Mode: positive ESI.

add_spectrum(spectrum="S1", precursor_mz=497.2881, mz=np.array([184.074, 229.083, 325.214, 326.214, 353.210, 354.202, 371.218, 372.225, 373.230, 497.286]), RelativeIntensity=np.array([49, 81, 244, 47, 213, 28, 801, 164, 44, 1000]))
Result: Tentative composition C28H42NaO6+. This ion alone may not settle the call. Retention 383 s.

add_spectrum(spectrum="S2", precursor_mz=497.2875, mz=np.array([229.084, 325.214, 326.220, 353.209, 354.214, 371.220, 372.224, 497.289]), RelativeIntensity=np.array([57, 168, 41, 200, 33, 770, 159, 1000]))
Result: Likely formula C28H42O6 ([M+Na]+, ion C28H42NaO6+). Likely class: Prenol lipids. Retention 382 s.
Annotated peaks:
- 229.084 C12H14NaO3+
- 325.214 C20H30NaO2+ (loss of C8H12O4)
- 353.209 C21H30NaO3+ (loss of C7H12O3)
- 371.220 C21H32NaO4+ (loss of C7H10O2)
- 497.289 C28H42NaO6+ (precursor)

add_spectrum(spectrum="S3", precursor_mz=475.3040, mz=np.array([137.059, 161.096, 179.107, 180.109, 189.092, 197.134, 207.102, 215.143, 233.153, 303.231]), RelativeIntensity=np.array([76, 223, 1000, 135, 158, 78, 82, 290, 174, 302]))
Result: Tentative composition C28H43O6+. Retention 380 s.
Annotated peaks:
- 161.096 C11H13O+
- 179.107 C11H15O2+
- 189.092 C12H13O2+
- 197.134 C15H17+
- 207.102 C12H15O3+
- 215.143 C15H19O+
- 233.153 C15H21O2+

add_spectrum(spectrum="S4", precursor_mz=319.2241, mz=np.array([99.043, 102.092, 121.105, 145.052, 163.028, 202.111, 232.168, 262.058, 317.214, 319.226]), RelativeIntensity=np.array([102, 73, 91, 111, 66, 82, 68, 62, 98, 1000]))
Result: Ion formula C18H32NaO3+; adduct and structure open. This ion alone may not settle the call. Retention 388 s.

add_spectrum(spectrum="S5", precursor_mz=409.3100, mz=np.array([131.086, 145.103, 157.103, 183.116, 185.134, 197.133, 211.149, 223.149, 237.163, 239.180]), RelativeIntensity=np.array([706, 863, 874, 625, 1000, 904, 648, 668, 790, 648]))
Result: Tentative composition C28H41O2+. Retention 398 s.
Annotated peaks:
- 131.086 C10H11+
- 157.103 C12H13+
- 183.116 C14H15+
- 185.134 C14H17+
- 197.133 C15H17+
- 211.149 C16H19+ (loss of C12H22O2)
- 223.149 C17H19+ (loss of C11H22O2)
- 239.180 C18H23+ (loss of C10H18O2)

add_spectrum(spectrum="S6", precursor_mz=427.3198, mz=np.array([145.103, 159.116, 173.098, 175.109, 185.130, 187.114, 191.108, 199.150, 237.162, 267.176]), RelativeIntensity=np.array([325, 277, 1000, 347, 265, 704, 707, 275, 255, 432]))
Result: Tentative composition C28H43O3+. This scan alone may not settle the call. Much of the strong signal is not assigned to this ion. Retention 388 s.

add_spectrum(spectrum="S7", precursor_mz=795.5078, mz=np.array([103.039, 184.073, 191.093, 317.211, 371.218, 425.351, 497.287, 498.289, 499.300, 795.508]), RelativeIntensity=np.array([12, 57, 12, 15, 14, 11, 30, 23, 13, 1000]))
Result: Fragments with one fitting formula: 103.039 C4H7O3+. Retention 385 s.

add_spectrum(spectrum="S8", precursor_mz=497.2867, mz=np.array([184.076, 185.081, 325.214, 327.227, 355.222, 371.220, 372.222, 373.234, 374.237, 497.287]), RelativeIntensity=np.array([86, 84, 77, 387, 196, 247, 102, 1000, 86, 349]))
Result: Likely formula C28H42O6 ([M+Na]+, ion C28H42NaO6+). This scan alone may not settle the call. Retention 389 s.
Annotated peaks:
- 185.081 C9H13O4+
- 325.214 C20H30NaO2+ (loss of C8H12O4)
- 371.220 C21H32NaO4+ (loss of C7H10O2)
- 373.234 C21H34NaO4+ (loss of C7H8O2)
- 497.287 C28H42NaO6+ (precursor)

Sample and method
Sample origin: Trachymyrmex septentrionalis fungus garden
MS platform: maXis
Study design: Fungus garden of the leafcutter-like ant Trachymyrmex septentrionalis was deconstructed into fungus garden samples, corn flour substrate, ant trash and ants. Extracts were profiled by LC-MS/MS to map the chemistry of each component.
Sample metadata: material: fungus garden; extract: dichloromethane:methanol 2:1; method: C18 reversed phase, ESI positive, maXis Q-TOF
Title: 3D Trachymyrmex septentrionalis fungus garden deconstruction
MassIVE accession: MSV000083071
